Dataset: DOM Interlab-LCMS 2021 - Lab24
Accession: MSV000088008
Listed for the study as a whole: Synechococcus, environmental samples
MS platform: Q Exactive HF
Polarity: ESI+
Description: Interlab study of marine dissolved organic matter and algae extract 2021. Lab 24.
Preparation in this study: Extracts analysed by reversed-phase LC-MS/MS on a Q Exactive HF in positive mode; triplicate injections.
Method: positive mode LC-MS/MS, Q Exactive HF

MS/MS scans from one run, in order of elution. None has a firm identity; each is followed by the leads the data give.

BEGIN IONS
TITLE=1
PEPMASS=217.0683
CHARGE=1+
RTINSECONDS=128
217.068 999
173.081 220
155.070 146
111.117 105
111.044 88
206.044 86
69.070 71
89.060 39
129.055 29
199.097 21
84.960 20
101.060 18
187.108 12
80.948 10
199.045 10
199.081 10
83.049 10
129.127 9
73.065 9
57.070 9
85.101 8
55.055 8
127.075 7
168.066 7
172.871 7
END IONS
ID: Best ion formula, uncertain: C7H14NaO6+. This spectrum alone may not be enough to confirm it.

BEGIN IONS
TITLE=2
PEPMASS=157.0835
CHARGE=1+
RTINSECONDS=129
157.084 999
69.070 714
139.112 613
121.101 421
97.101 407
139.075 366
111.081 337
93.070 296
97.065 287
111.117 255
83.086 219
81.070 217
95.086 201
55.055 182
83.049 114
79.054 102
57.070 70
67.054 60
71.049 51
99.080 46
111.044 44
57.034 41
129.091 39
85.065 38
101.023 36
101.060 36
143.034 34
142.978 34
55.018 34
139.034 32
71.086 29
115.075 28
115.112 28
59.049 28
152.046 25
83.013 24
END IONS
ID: Likely formula C6H14O3 ([M+Na]+, ion C6H14NaO3+).

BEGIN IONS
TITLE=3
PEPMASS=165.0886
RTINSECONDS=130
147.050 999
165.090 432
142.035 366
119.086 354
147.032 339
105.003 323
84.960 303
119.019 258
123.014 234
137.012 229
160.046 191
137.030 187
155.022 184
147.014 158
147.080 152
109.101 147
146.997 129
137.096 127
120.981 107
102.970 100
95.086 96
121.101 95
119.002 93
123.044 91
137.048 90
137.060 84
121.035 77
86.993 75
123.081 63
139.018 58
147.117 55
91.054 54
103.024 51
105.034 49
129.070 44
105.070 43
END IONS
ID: Fragments with one fitting formula: 123.081 C8H11O+, 109.101 C8H13+, 95.086 C7H11+, 91.054 C7H7+.

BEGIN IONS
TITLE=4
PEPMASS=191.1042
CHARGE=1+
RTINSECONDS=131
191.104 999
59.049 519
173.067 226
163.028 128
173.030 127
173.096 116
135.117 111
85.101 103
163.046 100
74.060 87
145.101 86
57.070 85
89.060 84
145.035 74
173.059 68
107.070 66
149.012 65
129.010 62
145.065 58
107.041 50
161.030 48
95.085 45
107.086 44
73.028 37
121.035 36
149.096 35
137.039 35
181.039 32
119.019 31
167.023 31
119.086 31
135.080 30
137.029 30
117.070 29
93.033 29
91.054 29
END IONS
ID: Best ion formula, uncertain: C10H16NaO2+.

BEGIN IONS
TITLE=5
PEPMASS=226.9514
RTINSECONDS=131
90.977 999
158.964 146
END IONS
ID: Probably not a sample metabolite as such: salt cluster ion, C3HO4F3Na3+.

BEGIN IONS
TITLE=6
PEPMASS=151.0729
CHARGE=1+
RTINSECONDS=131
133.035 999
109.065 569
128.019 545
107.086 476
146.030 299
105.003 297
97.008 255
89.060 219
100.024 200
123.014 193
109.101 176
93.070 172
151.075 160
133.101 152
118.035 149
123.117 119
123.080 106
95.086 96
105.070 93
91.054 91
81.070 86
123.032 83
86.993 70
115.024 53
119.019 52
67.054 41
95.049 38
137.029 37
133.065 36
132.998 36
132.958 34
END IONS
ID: Fragments with one fitting formula: 109.065 C7H9O+, 95.086 C7H11+, 89.060 C4H9O2+, 81.070 C6H9+. Commonly read as 89.060 (polyethylene glycol unit), though other structures fit.

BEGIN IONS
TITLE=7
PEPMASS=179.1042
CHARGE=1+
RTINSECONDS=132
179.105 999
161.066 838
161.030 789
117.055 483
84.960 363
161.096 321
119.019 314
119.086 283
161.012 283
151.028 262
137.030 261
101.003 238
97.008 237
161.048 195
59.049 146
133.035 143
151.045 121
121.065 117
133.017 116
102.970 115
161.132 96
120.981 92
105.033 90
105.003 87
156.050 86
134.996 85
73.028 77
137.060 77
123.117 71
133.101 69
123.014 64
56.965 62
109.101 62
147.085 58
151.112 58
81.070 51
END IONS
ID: The ion is C9H16NaO2+. This ion alone may not settle the call.

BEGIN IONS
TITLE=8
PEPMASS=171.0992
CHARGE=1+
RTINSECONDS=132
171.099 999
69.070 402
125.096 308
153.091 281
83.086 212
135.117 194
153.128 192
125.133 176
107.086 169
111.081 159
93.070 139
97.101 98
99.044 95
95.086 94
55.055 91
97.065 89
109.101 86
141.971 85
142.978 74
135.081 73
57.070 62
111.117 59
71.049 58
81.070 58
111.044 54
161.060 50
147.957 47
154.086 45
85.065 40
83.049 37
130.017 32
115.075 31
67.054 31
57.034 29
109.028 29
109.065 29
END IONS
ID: Fragments with one fitting formula: 115.075 C6H11O2+, 111.044 C6H7O2+, 99.044 C5H7O2+, 97.065 C6H9O+, 57.070 C4H9+.

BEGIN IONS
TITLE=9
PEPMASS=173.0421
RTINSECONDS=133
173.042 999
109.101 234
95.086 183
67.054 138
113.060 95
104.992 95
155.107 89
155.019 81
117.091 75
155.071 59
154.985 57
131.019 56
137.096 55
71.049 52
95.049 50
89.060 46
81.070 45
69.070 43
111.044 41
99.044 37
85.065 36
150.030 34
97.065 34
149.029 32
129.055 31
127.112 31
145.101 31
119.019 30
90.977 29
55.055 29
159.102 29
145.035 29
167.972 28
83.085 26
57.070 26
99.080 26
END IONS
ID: Fragments with one fitting formula: 89.060 C4H9O2+, 71.049 C4H7O+. Commonly read as 89.060 (polyethylene glycol unit), though other structures fit.

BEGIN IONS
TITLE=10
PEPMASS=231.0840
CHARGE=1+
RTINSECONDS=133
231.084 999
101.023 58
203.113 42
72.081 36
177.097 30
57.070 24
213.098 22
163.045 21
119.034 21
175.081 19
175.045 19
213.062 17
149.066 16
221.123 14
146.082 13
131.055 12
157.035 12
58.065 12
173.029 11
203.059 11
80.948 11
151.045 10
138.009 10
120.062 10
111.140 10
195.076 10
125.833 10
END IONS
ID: Best ion formula, uncertain: C8H16NaO6+. This spectrum alone may not be enough to confirm it.

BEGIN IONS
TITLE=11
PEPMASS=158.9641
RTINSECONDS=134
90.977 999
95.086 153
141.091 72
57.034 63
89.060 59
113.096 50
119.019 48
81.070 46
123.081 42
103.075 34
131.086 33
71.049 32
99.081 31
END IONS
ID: No annotation.

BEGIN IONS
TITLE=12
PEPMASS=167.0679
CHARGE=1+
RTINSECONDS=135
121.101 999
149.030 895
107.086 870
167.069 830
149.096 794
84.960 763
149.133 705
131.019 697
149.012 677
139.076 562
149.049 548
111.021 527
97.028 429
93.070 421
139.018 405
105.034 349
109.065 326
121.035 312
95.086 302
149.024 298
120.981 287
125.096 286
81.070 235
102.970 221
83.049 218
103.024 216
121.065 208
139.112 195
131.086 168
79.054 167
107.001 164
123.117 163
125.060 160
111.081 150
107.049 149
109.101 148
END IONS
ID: Fragments with one fitting formula: 125.060 C7H9O2+, 111.081 C7H11O+, 97.028 C5H5O2+, 95.086 C7H11+, 83.049 C5H7O+, 81.070 C6H9+.

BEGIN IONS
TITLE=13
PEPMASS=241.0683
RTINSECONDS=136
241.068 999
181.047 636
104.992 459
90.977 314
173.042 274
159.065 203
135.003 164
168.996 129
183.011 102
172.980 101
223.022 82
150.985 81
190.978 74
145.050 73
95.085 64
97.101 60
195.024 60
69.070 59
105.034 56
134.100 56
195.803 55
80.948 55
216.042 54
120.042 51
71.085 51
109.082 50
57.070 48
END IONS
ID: Tentatively triacetin, CC(=O)OCC(COC(C)=O)OC(C)=O or a related isomer (C9H14O6, [M+Na]+).

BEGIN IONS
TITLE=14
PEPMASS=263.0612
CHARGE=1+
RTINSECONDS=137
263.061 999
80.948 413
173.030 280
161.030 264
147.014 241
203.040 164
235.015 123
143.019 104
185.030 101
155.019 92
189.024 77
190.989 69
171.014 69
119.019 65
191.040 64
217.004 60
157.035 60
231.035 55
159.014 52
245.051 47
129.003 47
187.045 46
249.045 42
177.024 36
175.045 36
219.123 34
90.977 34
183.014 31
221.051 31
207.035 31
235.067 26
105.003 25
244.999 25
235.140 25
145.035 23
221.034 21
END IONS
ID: Neutral losses: H2O to 245.051, CH4O to 231.035, C2H4O2 to 203.040.

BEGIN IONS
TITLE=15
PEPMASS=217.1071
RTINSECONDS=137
217.106 999 precursor
173.081 559 C8H13O4+
80.948 504
155.070 385 C8H11O3+
111.117 372 C8H15+
206.044 287
111.044 270 C6H7O2+
69.070 251 C5H9+
90.977 168
129.055 128 C6H9O3+
84.960 83
89.060 74 C4H9O2+
187.108 63
199.097 59 C10H15O4+
129.127 59 C8H17O+
101.060 45 C5H9O2+
198.974 40
83.049 37 C5H7O+
161.030 36
129.070 34
199.082 31
175.046 30
199.046 28
197.039 25
85.101 24 C6H13+
215.050 23
83.085 22
71.049 22
55.055 21
END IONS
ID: Likely formula C10H16O5 ([M+H]+, ion C10H17O5+).
Chance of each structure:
  47% Lactone G (AA-DEG), O=C1CCCCC(=O)OCCOCCO1 as [M+H]+
  8% bis(2-hydroxyethyl) hexanedioate, O=C(CCCCC(=O)OCCO)OCCO as [M+H-H2O]+
  45% something else
